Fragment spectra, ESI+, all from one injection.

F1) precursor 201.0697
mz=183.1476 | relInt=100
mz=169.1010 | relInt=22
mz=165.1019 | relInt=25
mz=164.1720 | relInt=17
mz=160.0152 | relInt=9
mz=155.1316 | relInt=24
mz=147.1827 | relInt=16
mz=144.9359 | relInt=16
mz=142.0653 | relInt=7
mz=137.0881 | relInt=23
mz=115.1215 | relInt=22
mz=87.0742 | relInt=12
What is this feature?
No annotation. RT 2.8 min.

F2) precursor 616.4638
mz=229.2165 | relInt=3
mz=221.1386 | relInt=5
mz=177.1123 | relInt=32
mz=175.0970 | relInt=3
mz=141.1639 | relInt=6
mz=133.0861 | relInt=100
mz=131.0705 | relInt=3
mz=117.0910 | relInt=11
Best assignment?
[M+NH4]+ of C30H62O11; a weak lead is CCCCCCCCCCOCCOCCOCCOCCOCCOCCOCCOCCOCCOCCO or something close to it. Class: Organooxygen compounds. RT 5.2 min.
Candidates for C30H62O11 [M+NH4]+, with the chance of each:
  CCCCCCCCCCOCCOCCOCCOCCOCCOCCOCCOCCOCCOCCO, p=59%
  other, p=41%

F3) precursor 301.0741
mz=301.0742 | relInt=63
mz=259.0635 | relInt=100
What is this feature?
Likely Clobazam, CN1C(=O)CC(=O)N(c2ccccc2)c2cc(Cl)ccc21 (C16H13ClN2O2, [M+H]+). A better scan would help confirm this. RT 3.3 min.
Candidates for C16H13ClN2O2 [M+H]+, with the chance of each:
  Clobazam, CN1C(=O)CC(=O)N(c2ccccc2)c2cc(Cl)ccc21, p=77%
  other, p=23%

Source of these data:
Source: Homo sapiens
Mass spectrometer: LTQ Velos ETD
Study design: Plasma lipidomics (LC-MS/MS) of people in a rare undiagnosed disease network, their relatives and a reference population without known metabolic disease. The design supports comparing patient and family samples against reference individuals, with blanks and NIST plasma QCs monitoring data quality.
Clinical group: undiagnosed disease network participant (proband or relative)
Material: blood plasma
Method: LC-MS/MS lipidomics positive mode
Project: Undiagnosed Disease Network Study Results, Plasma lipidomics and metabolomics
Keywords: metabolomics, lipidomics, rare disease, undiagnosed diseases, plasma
